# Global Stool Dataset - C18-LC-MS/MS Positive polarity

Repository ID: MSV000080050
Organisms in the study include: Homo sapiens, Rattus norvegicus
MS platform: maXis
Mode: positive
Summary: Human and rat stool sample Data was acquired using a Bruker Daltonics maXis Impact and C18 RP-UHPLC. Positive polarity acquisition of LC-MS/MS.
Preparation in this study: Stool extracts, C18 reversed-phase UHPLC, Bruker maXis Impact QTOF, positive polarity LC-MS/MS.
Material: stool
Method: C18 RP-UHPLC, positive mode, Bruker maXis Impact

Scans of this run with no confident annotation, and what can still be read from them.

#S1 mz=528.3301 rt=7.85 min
s (above 30% of base peak): m/z 492.3096 [C31H42NO4+ (2 H2O lost)] / 339.2673 [C24H35O+] / 236.0911 [C12H14NO4+] / 161.1310 [C12H17+] / 218.0795 [C12H12NO3+] / 321.2554 [C24H33+] / 177.1260 [C12H17O+] / 215.1780 [C16H23+] / 149.1317 [C11H17+]
m (5-30%): m/z 493.3102 / 175.1468 [C13H19+] / 159.1153 [C12H15+] / 136.0393 [C7H6NO2+] / 340.2669 / 201.1635 [C15H21+] / 145.1002 [C11H13+] / 154.0490 [C7H8NO3+] / 135.1160 [C10H15+] / 163.1479 [C12H19+] / 147.1165 [C11H15+] / 121.0997 [C9H13+] / 119.0856 [C9H11+] / 133.0996 [C10H13+] / 229.1549 / 163.1102 [C11H15O+] / 295.2422 [C22H31+] / 189.1621 [C14H21+] / 316.1527 [C18H22NO4+] / 213.1624 [C16H21+] / 490.2892 / 187.1475 [C14H19+] / 290.1364 [C16H20NO4+] / 330.1682 [C19H24NO4+] / 175.1105 [C12H15O+] / 262.1094 / 239.1772 [C18H23+]
Call: Tentatively CC(CCC(=O)Nc1ccc(O)c(C(=O)O)c1)C1CCC2C3C(O)CC4CC(O)CCC4(C)C3CCC12C or a related isomer (C31H45NO6, [M+H]+). Class: Steroids and steroid derivatives. (p = 0.51).
Chance of each structure for C31H45NO6 [M+H]+: CC(CCC(=O)Nc1ccc(O)c(C(=O)O)c1)C1CCC2C3C(O)CC4CC(O)CCC4(C)C3CCC12C: 0.27; not listed: 0.73

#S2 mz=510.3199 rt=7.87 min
s (above 30% of base peak): m/z 154.0490 [C7H8NO3+] / 378.1849 / 136.0388 [C7H6NO2+] / 135.1163 [C10H15+] / 236.0897 [C12H14NO4+] / 492.3063 [C31H42NO4+ (H2O lost)] / 250.1027 / 149.1320 [C11H17+] / 147.1159 [C11H15+] / 215.1793 [C16H23+] / 339.2692 [C24H35O+] / 336.1393 / 359.2939 [C24H39O2+] / 163.1472 [C12H19+] / 175.1468 [C13H19+] / 121.1014 [C9H13+] / 177.1238
m (5-30%): m/z 161.1331 [C12H17+] / 203.1794 [C15H23+] / 493.3120 / 344.1058 / 133.1000 [C10H13+] / 276.1185 [C15H18NO4+] / 404.1663 / 107.0845 [C8H11+] / 290.1345 [C16H20NO4+] / 163.1122 [C11H15O+] / 195.1403 / 379.1872 / 249.1844 [C16H25O2+] / 159.1151 [C12H15+] / 229.1571 [C16H21O+] / 238.1021 / 318.1292 [C17H20NO5+] / 330.1685 [C19H24NO4+] / 340.2731
Call: Best ion formula, uncertain: C31H44NO5+. This scan alone may not settle the call. (p = 0.65).
Chance of each structure for C31H45NO6 [M+H-H2O]+: CC(CCC(=O)Nc1ccc(O)c(C(=O)O)c1)C1CCC2C3CCC4CC(O)CCC4(C)C3CC(O)C12C (in silico): 0.11; not listed: 0.89

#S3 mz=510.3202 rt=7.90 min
s (above 30% of base peak): m/z 154.0489 [C7H8NO3+] / 149.1316 [C11H17+] / 492.3099 [C31H42NO4+ (H2O lost)] / 378.1837 / 136.0390 [C7H6NO2+] / 339.2668 [C24H35O+] / 250.1035 [C13H16NO4+] / 135.1154 [C10H15+] / 163.1458 [C12H19+] / 218.0797 [C12H12NO3+] / 336.1392 / 133.0988 [C10H13+] / 147.1155 [C11H15+] / 201.1618 [C15H21+] / 359.2939 [C24H39O2+] / 404.1631 / 109.0996 [C8H13+] / 236.0909 [C12H14NO4+] / 161.1296 / 177.1286
m (5-30%): m/z 107.0848 [C8H11+] / 145.1012 [C11H13+] / 493.3107 / 189.1630 [C14H21+] / 344.1048 / 95.0863 [C7H11+] / 121.1023 / 189.1294 / 215.1793 [C16H23+] / 149.0959 [C10H13O+] / 321.2573 [C24H33+] / 191.1416 [C13H19O+] / 195.1373 [C12H19O2+] / 173.1318 [C13H17+] / 276.1179 / 237.0958
Call: Best ion formula, uncertain: C31H44NO5+. This scan alone may not settle the call. (p = 0.66).
Chance of each structure for C31H45NO6 [M+H-H2O]+: CC(CCC(=O)Nc1ccc(O)c(C(=O)O)c1)C1CCC2C3CCC4CC(O)CCC4(C)C3CC(O)C12C (in silico): 0.12; not listed: 0.88

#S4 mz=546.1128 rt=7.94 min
s (above 30% of base peak): m/z 510.0914 [C27H16N3O8+ (2 H2O lost)] / 528.1010 [C27H18N3O9+ (H2O lost)] / 492.0809 [C27H14N3O7+ (3 H2O lost)] / 546.1095 [C27H20N3O10+ (precursor)]
m (5-30%): m/z 511.0926 / 529.1084 / 166.0840 / 138.0313 / 490.2939 / 102.0668 / 526.0816 / 236.0924 / 337.2521 / 530.1074 / 412.2269 / 161.1328 / 467.0857 [C26H15N2O7+ (CH5NO3 lost)] / 146.0924 / 493.0870 / 285.2356 / 105.0661 / 152.0596 / 155.0970 / 331.0688 [C19H11N2O4+] / 464.0917 [C24H18NO9+ (C3H2N2O lost)] / 349.0783 [C19H13N2O5+] / 154.0541 / 544.3338 / 338.2545 / 389.0754 / 133.0870 / 177.1131 / 376.0694 / 440.2209 / 159.1143 / 213.1631
Call: Best ion formula, uncertain: C27H20N3O10+. (p = 0.53).
Chance of each structure for C27H19N3O10 [M+H]+: O=C(O)c1cc(N=C2C=C(Nc3ccc(O)c(C(=O)O)c3)C(=Nc3ccc(O)c(C(=O)O)c3)C=C2O)ccc1O: 0.15; not listed: 0.85

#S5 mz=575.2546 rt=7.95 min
s (above 30% of base peak): m/z 440.2222 / 441.2241 / 292.1479 [C20H19FN+] / 250.1014 [C17H13FN+] / 466.1997
m (5-30%): m/z 380.1631 / 422.2096 / 276.1165 [C19H15FN+] / 467.2024 / 362.1526 / 293.1503 / 251.1044 / 423.2127 / 442.2258
w (below 5%): m/z 398.1736 / 381.1660 / 404.1987 / 294.1621 [C20H21FN+] / 575.2507 [C33H36FN2O6+ (precursor)] / 318.1629 / 277.1195 / 280.1469 / 424.1517
Call: Tentatively ortho-Hydroxyatorvastatin, CC(C)c1c(C(=O)Nc2ccccc2O)c(-c2ccccc2)c(-c2ccc(F)cc2)n1CCC(O)CC(O)CC(=O)O (C33H35FN2O6, [M+H]+). Class: Pyrroles. (p = 0.57).
Chance of each structure for C33H35FN2O6 [M+H]+: ortho-Hydroxyatorvastatin, CC(C)c1c(C(=O)Nc2ccccc2O)c(-c2ccccc2)c(-c2ccc(F)cc2)n1CCC(O)CC(O)CC(=O)O: 0.57; para-Hydroxyatorvastatin, CC(C)c1c(C(=O)Nc2ccc(O)cc2)c(-c2ccccc2)c(-c2ccc(F)cc2)n1CCC(O)CC(O)CC(=O)O: 0.33; CC(C)c1c(C(=O)Nc2cccc(O)c2)c(-c2ccccc2)c(-c2ccc(F)cc2)n1CCC(O)CC(O)CC(=O)O: 0.06; not listed: 0.04

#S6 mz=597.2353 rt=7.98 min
s (above 30% of base peak): m/z 597.2347 [C33H35FN2NaO6+ (precursor)]
m (5-30%): m/z 488.1817 / 440.2197 / 527.1631 / 579.2242 [C33H33FN2NaO5+ (H2O lost)] / 177.1118 / 133.0844 / 471.1348 / 528.1695 / 453.1246 / 102.0688 / 441.2261 / 466.1998 / 489.1888 / 472.1386 / 250.1028
w (below 5%): m/z 144.0777 / 490.1835 / 292.1476 / 580.2240 / 535.2338 [C32H33FN2NaO3+ (CH2O3 lost)] / 422.2094 / 146.0930 [C8H13NNa+] / 545.1725 / 124.0789 / 221.1404 / 276.1125 [C17H16FNNa+] / 293.1500 / 442.2262 / 537.2260 / 406.1818 / 435.1172 / 190.1226 / 362.1505 / 404.2015 / 454.1278
Call: [M+Na]+ of C33H35FN2O6; probably ortho-Hydroxyatorvastatin, CC(C)c1c(C(=O)Nc2ccccc2O)c(-c2ccccc2)c(-c2ccc(F)cc2)n1CCC(O)CC(O)CC(=O)O or a near isomer. (p = 0.79).
Chance of each structure for C33H35FN2O6 [M+Na]+: ortho-Hydroxyatorvastatin, CC(C)c1c(C(=O)Nc2ccccc2O)c(-c2ccccc2)c(-c2ccc(F)cc2)n1CCC(O)CC(O)CC(=O)O: 0.44; para-Hydroxyatorvastatin, CC(C)c1c(C(=O)Nc2ccc(O)cc2)c(-c2ccccc2)c(-c2ccc(F)cc2)n1CCC(O)CC(O)CC(=O)O: 0.21; CC(C)c1c(C(=O)Nc2cccc(O)c2)c(-c2ccccc2)c(-c2ccc(F)cc2)n1CCC(O)CC(O)CC(=O)O: 0.04; not listed: 0.31

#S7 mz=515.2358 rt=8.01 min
s (above 30% of base peak): m/z 380.2026 / 338.1557 / 406.1816
m (5-30%): m/z 381.2062 / 320.1449 / 238.1028 [C16H13FN+] / 339.1587 / 407.1847 / 515.2339 [C31H32FN2O4+ (precursor)] / 306.1288
w (below 5%): m/z 321.1478 / 346.1238 [C22H17FNO2+] / 337.1469 / 280.1497 / 276.1188 / 382.2091 / 108.0444 / 255.2103
Call: Ion C31H32FN2O4+, likely [M+H]+ of C31H31FN2O4; structure open. (p = 0.85).
Chance of each structure for C31H31FN2O4 [M+H]+: CC(C)c1c(C(=O)Nc2ccc(O)cc2)c(-c2ccccc2)c(-c2ccc(F)cc2)n1CCCCC(=O)O (in silico): 0.16; not listed: 0.84

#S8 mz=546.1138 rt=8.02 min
s (above 30% of base peak): m/z 510.0910 [C27H16N3O8+ (2 H2O lost)] / 528.1050 [C27H18N3O9+ (H2O lost)] / 511.0932 / 546.1162 [C27H20N3O10+ (precursor)] / 529.1039 / 133.0864
m (5-30%): m/z 492.0789 [C27H14N3O7+ (3 H2O lost)] / 412.2280 / 119.0836 [C9H11+] / 512.1073 / 102.0678 / 124.0808 / 174.0738 / 526.0845 / 349.0840 / 340.1341 [C23H18NO2+] / 331.0764 / 337.2521 / 413.2289 / 166.0890 / 146.0960 / 297.1629 / 530.1011 / 293.1436 / 493.0844 / 375.0608 / 490.2924 / 188.1064 / 456.0768 / 464.0792 / 168.1071 / 348.0769 / 494.0847 / 227.1442 / 161.1345 / 370.1794
Call: Best ion formula, uncertain: C27H20N3O10+. (p = 0.55).
Chance of each structure for C27H19N3O10 [M+H]+: O=C(O)c1cc(N=C2C=C(Nc3ccc(O)c(C(=O)O)c3)C(=Nc3ccc(O)c(C(=O)O)c3)C=C2O)ccc1O: 0.20; not listed: 0.80
